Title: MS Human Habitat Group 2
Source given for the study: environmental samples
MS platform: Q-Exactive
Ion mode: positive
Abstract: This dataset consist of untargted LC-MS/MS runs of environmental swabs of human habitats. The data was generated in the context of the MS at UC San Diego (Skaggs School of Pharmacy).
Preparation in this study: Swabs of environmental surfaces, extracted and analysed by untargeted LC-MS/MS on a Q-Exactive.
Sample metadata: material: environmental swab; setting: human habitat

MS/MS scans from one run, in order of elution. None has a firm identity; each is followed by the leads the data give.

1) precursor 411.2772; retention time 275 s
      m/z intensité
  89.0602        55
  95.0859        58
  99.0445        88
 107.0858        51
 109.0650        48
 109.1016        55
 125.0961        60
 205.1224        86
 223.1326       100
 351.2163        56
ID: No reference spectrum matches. Tentative formulas, best first: C20H43O6S+ (86% of fragment height). Fragments with one fitting formula: 125.0961 C8H13O+, 109.1016 C8H13+, 109.0650 C7H9O+, 107.0858 C8H11+, 99.0445 C5H7O2+, 95.0859 C7H11+, 89.0602 C4H9O2+.

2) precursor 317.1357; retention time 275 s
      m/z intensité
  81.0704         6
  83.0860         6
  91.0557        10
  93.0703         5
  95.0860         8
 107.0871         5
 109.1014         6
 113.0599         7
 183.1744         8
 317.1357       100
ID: Likely formula C16H22O5 ([M+Na]+, ion C16H22NaO5+).

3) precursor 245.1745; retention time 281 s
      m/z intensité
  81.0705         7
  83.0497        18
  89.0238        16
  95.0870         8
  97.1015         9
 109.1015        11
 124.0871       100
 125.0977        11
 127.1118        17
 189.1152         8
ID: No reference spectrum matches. No formula scored well. Fragments with one fitting formula: 127.1118 C8H15O+, 124.0871 C6H10N3+, 109.1015 C8H13+, 97.1015 C7H13+, 89.0238 C3H5O3+, 83.0497 C5H7O+, 81.0705 C6H9+.

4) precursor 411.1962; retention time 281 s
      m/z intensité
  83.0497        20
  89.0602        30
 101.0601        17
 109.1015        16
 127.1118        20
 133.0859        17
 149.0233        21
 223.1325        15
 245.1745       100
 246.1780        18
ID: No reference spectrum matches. Tentative formulas, best first: C16H31N2O10+ (83% of fragment height). Fragments with one fitting formula: 127.1118 C8H15O+, 109.1015 C8H13+, 101.0601 C5H9O2+, 89.0602 C4H9O2+, 83.0497 C5H7O+.

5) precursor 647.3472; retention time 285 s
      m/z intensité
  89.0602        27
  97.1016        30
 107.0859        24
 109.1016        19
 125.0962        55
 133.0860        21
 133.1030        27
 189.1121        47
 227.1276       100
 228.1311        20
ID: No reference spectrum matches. No formula scored well. Fragments with one fitting formula: 125.0962 C8H13O+, 109.1016 C8H13+, 107.0859 C8H11+, 97.1016 C7H13+, 89.0602 C4H9O2+.

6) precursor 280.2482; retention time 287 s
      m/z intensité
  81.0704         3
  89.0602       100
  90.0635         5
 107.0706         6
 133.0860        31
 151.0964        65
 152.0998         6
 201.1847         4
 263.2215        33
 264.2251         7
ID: Tentatively 2-[2-(2-octoxyethoxy)ethoxy]ethanol, CCCCCCCCOCCOCCOCCO or a related isomer (C14H30O4, [M+NH4]+). Class: Organooxygen compounds. Confidence 0.52.
Possible structures for C14H30O4 [M+NH4]+ (probability): 2-[2-(2-octoxyethoxy)ethoxy]ethanol, CCCCCCCCOCCOCCOCCO: 43%; other: 57%
Peaks: 107.0706 = C4H11O3+; 151.0964 = C6H15O4+; 263.2215 = C14H31O4+

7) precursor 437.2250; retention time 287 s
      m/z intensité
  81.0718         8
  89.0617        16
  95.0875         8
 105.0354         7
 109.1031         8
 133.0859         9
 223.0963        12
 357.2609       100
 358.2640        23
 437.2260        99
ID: Tentative composition C18H39NaO8P+. This ion alone may not settle the call. Confidence 0.73.
Peaks: 223.0963 = C12H15O4+; 357.2609 = C18H38NaO5+; 437.2260 = C18H39NaO8P+ precursor

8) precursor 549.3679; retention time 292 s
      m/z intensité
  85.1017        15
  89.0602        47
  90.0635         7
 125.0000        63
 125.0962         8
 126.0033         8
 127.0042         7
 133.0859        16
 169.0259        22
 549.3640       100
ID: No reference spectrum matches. No formula scored well. Fragments with one fitting formula: 125.0962 C8H13O+, 89.0602 C4H9O2+, 85.1017 C6H13+.

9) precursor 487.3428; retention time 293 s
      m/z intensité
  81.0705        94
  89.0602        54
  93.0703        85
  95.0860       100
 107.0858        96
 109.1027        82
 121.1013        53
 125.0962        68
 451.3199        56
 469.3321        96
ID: Tentative composition C30H47O5+. A better scan would help confirm this. Confidence 0.77.
Peaks: 81.0705 = C6H9+; 93.0703 = C7H9+; 95.0860 = C7H11+; 107.0858 = C8H11+; 121.1013 = C9H13+; 125.0962 = C8H13O+; 451.3199 = C30H43O3+; 469.3321 = C30H45O4+

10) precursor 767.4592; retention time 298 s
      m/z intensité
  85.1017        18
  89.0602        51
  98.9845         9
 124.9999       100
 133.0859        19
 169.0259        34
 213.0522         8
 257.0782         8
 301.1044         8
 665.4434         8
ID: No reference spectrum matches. No formula scored well. Fragments with one fitting formula: 89.0602 C4H9O2+, 85.1017 C6H13+.

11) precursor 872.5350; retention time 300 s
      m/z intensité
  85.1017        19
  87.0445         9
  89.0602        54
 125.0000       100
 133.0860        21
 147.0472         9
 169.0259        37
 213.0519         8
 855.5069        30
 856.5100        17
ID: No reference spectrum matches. No formula scored well. Mass differences fit NH3 to 855.5069. Fragments with one fitting formula: 89.0602 C4H9O2+, 87.0445 C4H7O2+, 85.1017 C6H13+.

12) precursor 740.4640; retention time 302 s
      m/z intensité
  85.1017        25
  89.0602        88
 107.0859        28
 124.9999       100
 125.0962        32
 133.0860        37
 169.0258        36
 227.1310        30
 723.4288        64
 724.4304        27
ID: Tentative composition C32H70NO17+. This spectrum alone may not be enough to confirm it. Confidence 0.57.
Peaks: 85.1017 = C6H13+; 89.0602 = C4H9O2+; 107.0859 = C8H11+; 125.0962 = C8H13O+; 227.1310 = C15H17NO+•

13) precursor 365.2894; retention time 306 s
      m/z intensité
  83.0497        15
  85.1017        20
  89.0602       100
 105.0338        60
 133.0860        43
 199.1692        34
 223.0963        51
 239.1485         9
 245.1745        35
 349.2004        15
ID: Likely formula C19H40O6 ([M+H]+, ion C19H41O6+). Class: Organooxygen compounds. Confidence 0.77.
Possible structures for C19H40O6 [M+H]+ (probability): 3,6,9,12,15-Pentaoxatetracosan-1-ol, CCCCCCCCCOCCOCCOCCOCCOCCO: 11%; other: 89%
Peaks: 83.0497 = C5H7O+; 85.1017 = C6H13+; 89.0602 = C4H9O2+; 105.0338 = C7H5O+; 199.1692 = C12H23O2+; 239.1485 = C10H23O6+

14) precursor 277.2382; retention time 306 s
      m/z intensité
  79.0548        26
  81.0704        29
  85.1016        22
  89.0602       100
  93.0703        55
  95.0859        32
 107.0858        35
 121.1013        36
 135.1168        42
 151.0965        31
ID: Likely formula C15H32O4 ([M+H]+, ion C15H33O4+). A better scan would help confirm this. Confidence 0.71.
Possible structures for C15H32O4 [M+H]+ (probability): 2-[2-(2-nonoxyethoxy)ethoxy]ethanol, CCCCCCCCCOCCOCCOCCO: 45%; other: 55%
Peaks: 79.0548 = C6H7+; 81.0704 = C6H9+; 85.1016 = C6H13+; 93.0703 = C7H9+; 95.0859 = C7H11+; 107.0858 = C8H11+; 121.1013 = C9H13+; 135.1168 = C10H15+; 151.0965 = C6H15O4+

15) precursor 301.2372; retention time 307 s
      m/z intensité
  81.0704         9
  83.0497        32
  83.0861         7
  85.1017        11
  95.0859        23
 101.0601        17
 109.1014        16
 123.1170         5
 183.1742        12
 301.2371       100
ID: Likely formula C17H32O4 ([M+H]+, ion C17H33O4+). Confidence 0.83.
Peaks: 81.0704 = C6H9+; 83.0497 = C5H7O+; 83.0861 = C6H11+; 85.1017 = C6H13+; 95.0859 = C7H11+; 101.0601 = C5H9O2+; 109.1014 = C8H13+; 123.1170 = C9H15+; 183.1742 = C12H23O+; 301.2371 = C17H33O4+ precursor

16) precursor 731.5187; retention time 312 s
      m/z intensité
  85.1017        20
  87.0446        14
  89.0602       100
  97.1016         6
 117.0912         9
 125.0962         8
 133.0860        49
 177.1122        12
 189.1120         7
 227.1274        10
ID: Tentatively CCCCCCCCCCOCCOCCOCCOCCOCCOCCOCCOCCOCCOCCOCCOCCOCCO or a related isomer (C36H74O14, [M+H]+). A better scan would help confirm this. Confidence 0.50.
Possible structures for C36H74O14 [M+H]+ (probability): CCCCCCCCCCOCCOCCOCCOCCOCCOCCOCCOCCOCCOCCOCCOCCOCCO: 35%; other: 65%
Peaks: 85.1017 = C6H13+; 87.0446 = C4H7O2+; 89.0602 = C4H9O2+; 97.1016 = C7H13+; 117.0912 = C6H13O2+; 125.0962 = C8H13O+; 177.1122 = C8H17O4+; 189.1120 = C9H17O4+; 227.1274 = C12H19O4+

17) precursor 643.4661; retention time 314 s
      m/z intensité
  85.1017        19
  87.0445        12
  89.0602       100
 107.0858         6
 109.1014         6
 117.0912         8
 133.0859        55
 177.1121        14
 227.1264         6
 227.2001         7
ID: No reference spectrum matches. No formula scored well. Fragments with one fitting formula: 117.0912 C6H13O2+, 109.1014 C8H13+, 107.0858 C8H11+, 89.0602 C4H9O2+, 87.0445 C4H7O2+, 85.1017 C6H13+.

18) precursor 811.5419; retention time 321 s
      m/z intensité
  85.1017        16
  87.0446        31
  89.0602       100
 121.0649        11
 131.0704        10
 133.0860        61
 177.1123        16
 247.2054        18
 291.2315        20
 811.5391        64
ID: Tentative composition C39H80NaO15+. Class: Organooxygen compounds. This ion alone may not settle the call. Confidence 0.67.
Peaks: 85.1017 = C6H13+; 87.0446 = C4H7O2+; 89.0602 = C4H9O2+; 121.0649 = C8H9O+; 131.0704 = C6H11O3+; 177.1123 = C8H17O4+; 247.2054 = C17H27O+; 291.2315 = C19H31O2+; 811.5391 = C39H80NaO15+ precursor

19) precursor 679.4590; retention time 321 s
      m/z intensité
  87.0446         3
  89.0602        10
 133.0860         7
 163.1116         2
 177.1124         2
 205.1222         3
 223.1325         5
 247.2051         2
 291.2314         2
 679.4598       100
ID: Tentatively CCCCCCCCCCCOCCOCCOCCOCCOCCOCCOCCOCCOCCOCCOCCO or a related isomer (C33H68O12, [M+Na]+). Class: Organooxygen compounds. This ion alone may not settle the call. Confidence 0.54.
Peaks: 87.0446 = C4H7O2+; 89.0602 = C4H9O2+; 163.1116 = C11H15O+; 177.1124 = C8H17O4+; 205.1222 = C13H17O2+; 223.1325 = C13H19O3+; 247.2051 = C17H27O+; 291.2314 = C19H31O2+; 679.4598 = C33H68NaO12+ precursor

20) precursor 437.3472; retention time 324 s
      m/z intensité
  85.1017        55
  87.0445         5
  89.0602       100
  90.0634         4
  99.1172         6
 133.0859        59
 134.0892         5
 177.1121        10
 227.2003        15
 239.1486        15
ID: Tentatively CCCCCCCCCCCOCCOCCOCCOCCOCCOCCO or a related isomer (C23H48O7, [M+H]+). Class: Organooxygen compounds. Confidence 0.56.
Possible structures for C23H48O7 [M+H]+ (probability): CCCCCCCCCCCOCCOCCOCCOCCOCCOCCO: 56%; other: 44%
Peaks: 85.1017 = C6H13+; 87.0445 = C4H7O2+; 89.0602 = C4H9O2+; 99.1172 = C7H15+; 177.1121 = C8H17O4+; 227.2003 = C14H27O2+; 239.1486 = C10H23O6+

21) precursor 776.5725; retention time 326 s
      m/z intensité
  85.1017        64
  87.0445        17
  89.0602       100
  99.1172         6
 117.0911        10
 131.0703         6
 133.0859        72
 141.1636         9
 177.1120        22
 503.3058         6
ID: Likely formula C38H78O14 ([M+NH4]+, ion C38H82NO14+). Class: Organooxygen compounds. Confidence 0.89.
Possible structures for C38H78O14 [M+NH4]+ (probability): CCCCCCCCCCCCOCCOCCOCCOCCOCCOCCOCCOCCOCCOCCOCCOCCOCCO: 30%; other: 70%
Peaks: 85.1017 = C6H13+; 87.0445 = C4H7O2+; 89.0602 = C4H9O2+; 99.1172 = C7H15+; 117.0911 = C6H13O2+; 131.0703 = C6H11O3+; 141.1636 = C10H21+; 177.1120 = C8H17O4+; 503.3058 = C22H47O12+

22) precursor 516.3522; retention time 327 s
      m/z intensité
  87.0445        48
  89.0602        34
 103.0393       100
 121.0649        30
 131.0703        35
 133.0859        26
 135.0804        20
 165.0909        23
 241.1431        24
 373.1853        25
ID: Tentatively CCCCCCCCCc1ccc(OCCOCCOCCOCCOCCOCC(=O)O)cc1 or a related isomer (C27H46O8, [M+NH4]+). Confidence 0.52.
Possible structures for C27H46O8 [M+NH4]+ (probability): CCCCCCCCCc1ccc(OCCOCCOCCOCCOCCOCC(=O)O)cc1: 42%; CCC(C)CCC(CC)c1ccc(OCCOCCOCCOCCOCCOCC(=O)O)cc1: 8%; other: 50%
Peaks: 87.0445 = C4H7O2+; 103.0393 = C4H7O3+; 121.0649 = C8H9O+; 131.0703 = C6H11O3+; 135.0804 = C9H11O+; 165.0909 = C10H13O2+; 241.1431 = C13H21O4+; 373.1853 = C18H29O8+

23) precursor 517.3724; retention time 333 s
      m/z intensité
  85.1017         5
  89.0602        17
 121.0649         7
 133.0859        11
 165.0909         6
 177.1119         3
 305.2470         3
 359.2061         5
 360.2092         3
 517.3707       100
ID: Likely formula C26H54O8 ([M+Na]+, ion C26H54NaO8+). Class: Organooxygen compounds. This ion alone may not settle the call. Confidence 0.83.
Peaks: 85.1017 = C6H13+; 89.0602 = C4H9O2+; 121.0649 = C8H9O+; 165.0909 = C10H13O2+; 177.1119 = C8H17O4+; 517.3707 = C26H54NaO8+ precursor

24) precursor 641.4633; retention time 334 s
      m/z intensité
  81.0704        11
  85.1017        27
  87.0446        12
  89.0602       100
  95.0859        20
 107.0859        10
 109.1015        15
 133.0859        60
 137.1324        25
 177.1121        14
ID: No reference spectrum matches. No formula scored well. Fragments with one fitting formula: 137.1324 C10H17+, 109.1015 C8H13+, 107.0859 C8H11+, 95.0859 C7H11+, 89.0602 C4H9O2+, 87.0446 C4H7O2+, 85.1017 C6H13+, 81.0704 C6H9+.

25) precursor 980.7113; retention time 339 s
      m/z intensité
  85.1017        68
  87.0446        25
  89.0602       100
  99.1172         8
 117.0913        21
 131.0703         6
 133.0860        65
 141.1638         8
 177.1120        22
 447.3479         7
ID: Likely formula C48H98O18 ([M+NH4]+, ion C48H102NO18+). Class: Organooxygen compounds. Confidence 0.79.
Possible structures for C48H98O18 [M+NH4]+ (probability): CCCCCCCCCCOCC(C)OCC(C)OCC(C)OCC(C)OCCOCCOCCOCCOCCOCCOCCOCCOCCOCCOCCOCCOCCO (in silico): 12%; other: 88%
Peaks: 85.1017 = C6H13+; 87.0446 = C4H7O2+; 89.0602 = C4H9O2+; 99.1172 = C7H15+; 117.0913 = C6H13O2+; 131.0703 = C6H11O3+; 141.1638 = C10H21+; 177.1120 = C8H17O4+; 447.3479 = C28H47O4+

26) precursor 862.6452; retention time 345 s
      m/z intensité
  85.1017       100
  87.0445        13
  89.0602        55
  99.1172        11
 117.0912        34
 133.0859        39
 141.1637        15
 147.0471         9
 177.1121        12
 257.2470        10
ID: Likely formula C43H88O15 ([M+NH4]+, ion C43H92NO15+). Class: Organooxygen compounds. Confidence 0.70.
Possible structures for C43H88O15 [M+NH4]+ (probability): CCCCCCCCCCOCC(C)OCC(C)OCC(C)OCC(C)OCC(C)OCCOCCOCCOCCOCCOCCOCCOCCOCCO (in silico): 22%; other: 78%
Peaks: 85.1017 = C6H13+; 87.0445 = C4H7O2+; 89.0602 = C4H9O2+; 99.1172 = C7H15+; 117.0912 = C6H13O2+; 141.1637 = C10H21+; 177.1121 = C8H17O4+; 257.2470 = C16H33O2+

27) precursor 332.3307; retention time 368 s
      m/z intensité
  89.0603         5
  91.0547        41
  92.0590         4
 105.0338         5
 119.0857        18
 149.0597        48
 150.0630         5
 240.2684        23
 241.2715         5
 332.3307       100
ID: Ion formula C23H42N+; adduct and structure open. Class: Benzene and substituted derivatives. Confidence 1.00.
Peaks: 91.0547 = C7H7+; 119.0857 = C9H11+; 240.2684 = C16H34N+; 332.3307 = C23H42N+ precursor

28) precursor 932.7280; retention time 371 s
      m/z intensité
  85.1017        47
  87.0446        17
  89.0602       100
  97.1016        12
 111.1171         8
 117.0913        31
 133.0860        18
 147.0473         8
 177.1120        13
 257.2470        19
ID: Tentative composition C48H102NO15+. Confidence 0.72.
Peaks: 85.1017 = C6H13+; 87.0446 = C4H7O2+; 89.0602 = C4H9O2+; 97.1016 = C7H13+; 111.1171 = C8H15+; 117.0913 = C6H13O2+; 177.1120 = C8H17O4+; 257.2470 = C16H33O2+

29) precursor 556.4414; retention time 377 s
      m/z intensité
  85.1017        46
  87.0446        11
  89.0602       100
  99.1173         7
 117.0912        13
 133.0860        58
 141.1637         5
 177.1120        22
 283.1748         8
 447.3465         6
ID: Tentatively Octaethylene glycol monododecyl ether, CCCCCCCCCCCCOCCOCCOCCOCCOCCOCCOCCOCCO or a related isomer (C28H58O9, [M+NH4]+). Class: Organooxygen compounds. Confidence 0.53.
Possible structures for C28H58O9 [M+NH4]+ (probability): Octaethylene glycol monododecyl ether, CCCCCCCCCCCCOCCOCCOCCOCCOCCOCCOCCOCCO: 35%; other: 65%
Peaks: 85.1017 = C6H13+; 87.0446 = C4H7O2+; 89.0602 = C4H9O2+; 99.1173 = C7H15+; 117.0912 = C6H13O2+; 141.1637 = C10H21+; 177.1120 = C8H17O4+; 283.1748 = C12H27O7+

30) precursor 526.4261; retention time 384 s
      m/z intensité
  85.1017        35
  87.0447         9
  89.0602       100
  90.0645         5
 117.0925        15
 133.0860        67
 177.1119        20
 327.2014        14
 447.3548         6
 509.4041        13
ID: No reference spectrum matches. No formula scored well. Fragments with one fitting formula: 89.0602 C4H9O2+, 87.0447 C4H7O2+, 85.1017 C6H13+.
